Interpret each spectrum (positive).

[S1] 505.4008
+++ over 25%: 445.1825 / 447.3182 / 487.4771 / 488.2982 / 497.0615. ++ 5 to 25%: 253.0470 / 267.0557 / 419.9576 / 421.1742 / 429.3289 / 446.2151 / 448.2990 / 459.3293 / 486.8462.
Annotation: Ion formula probably C30H53N2O4+. A better scan would help confirm this. Observed at 25.6 min.

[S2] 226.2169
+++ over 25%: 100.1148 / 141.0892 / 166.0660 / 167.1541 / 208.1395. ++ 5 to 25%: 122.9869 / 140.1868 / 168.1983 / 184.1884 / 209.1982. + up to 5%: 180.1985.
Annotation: Ion formula probably C14H28NO+. A better scan would help confirm this. Some main peaks are unassigned, so the spectrum may be mixed. Observed at 25.5 min.

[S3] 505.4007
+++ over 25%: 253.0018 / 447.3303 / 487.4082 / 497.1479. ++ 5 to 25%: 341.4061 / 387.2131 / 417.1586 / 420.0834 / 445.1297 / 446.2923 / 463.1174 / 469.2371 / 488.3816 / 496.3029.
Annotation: Ion formula probably C30H53N2O4+. A better scan would help confirm this. Observed at 26.1 min.

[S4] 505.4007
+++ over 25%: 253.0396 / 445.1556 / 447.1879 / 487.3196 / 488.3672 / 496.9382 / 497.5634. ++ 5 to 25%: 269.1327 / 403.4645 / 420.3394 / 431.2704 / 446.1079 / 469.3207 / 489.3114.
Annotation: Ion formula probably C30H53N2O4+. A better scan would help confirm this. Observed at 24.8 min.

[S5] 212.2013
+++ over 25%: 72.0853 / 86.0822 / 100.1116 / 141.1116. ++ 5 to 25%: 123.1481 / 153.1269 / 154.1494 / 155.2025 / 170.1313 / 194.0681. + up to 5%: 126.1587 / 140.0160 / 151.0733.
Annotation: Mass differences fit C3H9N to 153.1269. Ion formula probably C13H26NO+. Some main peaks are unassigned, so the spectrum may be mixed. Observed at 25.9 min.

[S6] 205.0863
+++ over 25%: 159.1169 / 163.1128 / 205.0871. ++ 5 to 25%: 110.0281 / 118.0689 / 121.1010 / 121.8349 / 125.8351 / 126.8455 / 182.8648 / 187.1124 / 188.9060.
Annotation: Ion formula probably C12H13O3+. A better scan would help confirm this. Observed at 25.2 min.

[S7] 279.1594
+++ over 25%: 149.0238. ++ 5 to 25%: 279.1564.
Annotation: Likely formula C16H22O4 ([M+H]+, ion C16H23O4+). Class: Benzene and substituted derivatives. A better scan would help confirm this. Observed at 25.7 min.
Structure candidates for C16H22O4 [M+H]+, most likely first: 0.29 Octyl hydrogen phthalate, CCCCCCCCOC(=O)c1ccccc1C(=O)O; 0.05 Diisobutyl phthalate, CC(C)COC(=O)c1ccccc1C(=O)OCC(C)C; 0.04 Dibutyl phthalate, CCCCOC(=O)c1ccccc1C(=O)OCCCC; 0.62 none of these

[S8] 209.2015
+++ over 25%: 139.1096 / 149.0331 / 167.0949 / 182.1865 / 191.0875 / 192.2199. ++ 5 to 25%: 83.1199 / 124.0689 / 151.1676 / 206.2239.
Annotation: The ion is C13H25N2+. A better scan would help confirm this. Observed at 25.5 min.

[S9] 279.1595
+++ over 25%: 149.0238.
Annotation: Likely formula C16H22O4 ([M+H]+, ion C16H23O4+). Class: Benzene and substituted derivatives. Observed at 25.8 min.
Structure candidates for C16H22O4 [M+H]+, most likely first: 0.34 Dibutyl phthalate, CCCCOC(=O)c1ccccc1C(=O)OCCCC; 0.05 Diisobutyl phthalate, CC(C)COC(=O)c1ccccc1C(=O)OCC(C)C; 0.04 Octyl hydrogen phthalate, CCCCCCCCOC(=O)c1ccccc1C(=O)O; 0.57 none of these

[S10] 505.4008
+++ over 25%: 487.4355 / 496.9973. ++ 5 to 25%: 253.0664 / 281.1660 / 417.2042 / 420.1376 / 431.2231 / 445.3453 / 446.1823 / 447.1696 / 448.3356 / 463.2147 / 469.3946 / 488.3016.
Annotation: Ion formula probably C30H53N2O4+. A better scan would help confirm this. Observed at 24.9 min.

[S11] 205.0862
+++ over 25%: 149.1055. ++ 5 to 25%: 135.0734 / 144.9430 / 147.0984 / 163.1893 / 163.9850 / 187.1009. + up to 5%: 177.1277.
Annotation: Ion formula probably C12H13O3+. A better scan would help confirm this. Some main peaks are unassigned, so the spectrum may be mixed. Observed at 25.6 min.

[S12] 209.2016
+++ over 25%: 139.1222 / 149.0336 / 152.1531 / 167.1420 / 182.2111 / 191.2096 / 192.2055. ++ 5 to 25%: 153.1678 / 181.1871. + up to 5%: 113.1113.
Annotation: The ion is C13H25N2+. A better scan would help confirm this. Observed at 25.8 min.

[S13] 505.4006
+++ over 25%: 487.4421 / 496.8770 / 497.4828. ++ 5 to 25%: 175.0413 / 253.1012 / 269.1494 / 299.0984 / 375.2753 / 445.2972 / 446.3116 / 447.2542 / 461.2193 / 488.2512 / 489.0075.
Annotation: Ion formula probably C30H53N2O4+. A better scan would help confirm this. Observed at 26.0 min.

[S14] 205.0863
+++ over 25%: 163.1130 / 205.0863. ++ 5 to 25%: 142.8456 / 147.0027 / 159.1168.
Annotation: Ion formula probably C12H13O3+. A better scan would help confirm this. Observed at 25.8 min.

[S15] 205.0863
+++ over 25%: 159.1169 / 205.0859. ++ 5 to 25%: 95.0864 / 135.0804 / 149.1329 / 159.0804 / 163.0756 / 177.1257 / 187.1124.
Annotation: Mass differences fit C2H2O to 163.0756, CH2O2 to 159.0804. Ion formula probably C12H13O3+. Observed at 24.6 min.

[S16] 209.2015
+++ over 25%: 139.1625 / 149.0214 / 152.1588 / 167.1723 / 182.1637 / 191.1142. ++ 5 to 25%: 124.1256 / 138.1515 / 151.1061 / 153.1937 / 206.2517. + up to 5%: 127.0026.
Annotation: The ion is C13H25N2+. A better scan would help confirm this. Observed at 26.0 min.

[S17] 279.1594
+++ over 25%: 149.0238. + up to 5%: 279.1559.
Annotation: Likely formula C16H22O4 ([M+H]+, ion C16H23O4+). Class: Benzene and substituted derivatives. Observed at 25.3 min.
Structure candidates for C16H22O4 [M+H]+, most likely first: 0.32 Octyl hydrogen phthalate, CCCCCCCCOC(=O)c1ccccc1C(=O)O; 0.07 Dibutyl phthalate, CCCCOC(=O)c1ccccc1C(=O)OCCCC; 0.06 Diisobutyl phthalate, CC(C)COC(=O)c1ccccc1C(=O)OCC(C)C; 0.55 none of these

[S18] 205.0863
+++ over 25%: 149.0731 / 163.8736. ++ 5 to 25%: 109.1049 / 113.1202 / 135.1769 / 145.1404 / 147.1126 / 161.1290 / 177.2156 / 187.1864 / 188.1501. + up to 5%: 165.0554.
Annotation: Ion formula probably C12H13O3+. A better scan would help confirm this. Some main peaks are unassigned, so the spectrum may be mixed. Observed at 24.5 min.

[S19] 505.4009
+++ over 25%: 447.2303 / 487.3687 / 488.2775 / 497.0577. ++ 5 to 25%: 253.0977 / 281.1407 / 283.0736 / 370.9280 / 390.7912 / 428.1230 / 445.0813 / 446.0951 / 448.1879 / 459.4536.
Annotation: Ion formula probably C30H53N2O4+. A better scan would help confirm this. Observed at 25.8 min.

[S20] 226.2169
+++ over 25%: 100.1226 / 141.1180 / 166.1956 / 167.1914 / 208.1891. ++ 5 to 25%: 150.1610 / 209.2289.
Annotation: Ion formula probably C14H28NO+. A better scan would help confirm this. Some main peaks are unassigned, so the spectrum may be mixed. Observed at 25.8 min.

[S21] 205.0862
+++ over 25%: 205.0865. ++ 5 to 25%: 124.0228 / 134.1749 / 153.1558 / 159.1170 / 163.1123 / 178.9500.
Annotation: Ion formula probably C12H13O3+. A better scan would help confirm this. Observed at 25.6 min.

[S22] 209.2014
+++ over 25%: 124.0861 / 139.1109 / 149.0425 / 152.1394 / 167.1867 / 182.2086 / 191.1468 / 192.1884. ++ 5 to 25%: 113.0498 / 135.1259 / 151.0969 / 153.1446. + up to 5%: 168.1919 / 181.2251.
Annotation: The ion is C13H25N2+. A better scan would help confirm this. Observed at 25.0 min.

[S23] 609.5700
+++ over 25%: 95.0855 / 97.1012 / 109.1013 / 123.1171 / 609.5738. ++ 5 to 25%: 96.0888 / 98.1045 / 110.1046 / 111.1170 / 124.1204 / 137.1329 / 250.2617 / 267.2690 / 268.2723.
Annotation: Small ions: 123.1171 C9H15+, 111.1170 C8H15+, 109.1013 C8H13+, 97.1012 C7H13+, 95.0855 C7H11+. Formula: undetermined. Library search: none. Observed at 25.0 min.

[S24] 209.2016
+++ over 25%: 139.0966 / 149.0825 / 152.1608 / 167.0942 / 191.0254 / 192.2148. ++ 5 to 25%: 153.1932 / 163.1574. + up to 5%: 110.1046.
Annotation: The ion is C13H25N2+. A better scan would help confirm this. Observed at 25.2 min.

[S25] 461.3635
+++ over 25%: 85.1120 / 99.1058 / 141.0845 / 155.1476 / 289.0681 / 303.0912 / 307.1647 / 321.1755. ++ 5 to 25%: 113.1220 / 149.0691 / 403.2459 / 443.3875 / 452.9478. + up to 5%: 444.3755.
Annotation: The ion is C29H49O4+. A better scan would help confirm this. Some main peaks are unassigned, so the spectrum may be mixed. Observed at 25.6 min.

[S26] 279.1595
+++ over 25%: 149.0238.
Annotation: Likely formula C16H22O4 ([M+H]+, ion C16H23O4+). Class: Benzene and substituted derivatives. Observed at 26.0 min.
Structure candidates for C16H22O4 [M+H]+, most likely first: 0.34 Dibutyl phthalate, CCCCOC(=O)c1ccccc1C(=O)OCCCC; 0.07 Diisobutyl phthalate, CC(C)COC(=O)c1ccccc1C(=O)OCC(C)C; 0.06 Octyl hydrogen phthalate, CCCCCCCCOC(=O)c1ccccc1C(=O)O; 0.53 none of these

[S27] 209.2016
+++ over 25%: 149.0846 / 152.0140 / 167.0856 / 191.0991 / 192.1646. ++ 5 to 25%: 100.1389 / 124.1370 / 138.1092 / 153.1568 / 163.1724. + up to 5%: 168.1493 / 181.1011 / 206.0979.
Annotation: The ion is C13H25N2+. A better scan would help confirm this. Observed at 25.6 min.

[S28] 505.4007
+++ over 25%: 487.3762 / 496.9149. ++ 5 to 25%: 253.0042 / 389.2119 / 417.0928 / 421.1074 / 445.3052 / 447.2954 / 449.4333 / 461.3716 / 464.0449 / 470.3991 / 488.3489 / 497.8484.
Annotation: Ion formula probably C30H53N2O4+. A better scan would help confirm this. Observed at 24.6 min.

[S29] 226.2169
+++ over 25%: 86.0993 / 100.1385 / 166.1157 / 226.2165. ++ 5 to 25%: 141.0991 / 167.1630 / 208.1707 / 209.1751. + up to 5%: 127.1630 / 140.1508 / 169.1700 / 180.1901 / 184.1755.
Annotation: Ion formula probably C14H28NO+. A better scan would help confirm this. Some main peaks are unassigned, so the spectrum may be mixed. Observed at 24.6 min.

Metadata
Organism or sample type: Homo sapiens
MS platform: LTQ Velos ETD
Clinical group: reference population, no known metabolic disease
Method: LC-MS/MS lipidomics, positive mode
Material: cerebrospinal fluid
Data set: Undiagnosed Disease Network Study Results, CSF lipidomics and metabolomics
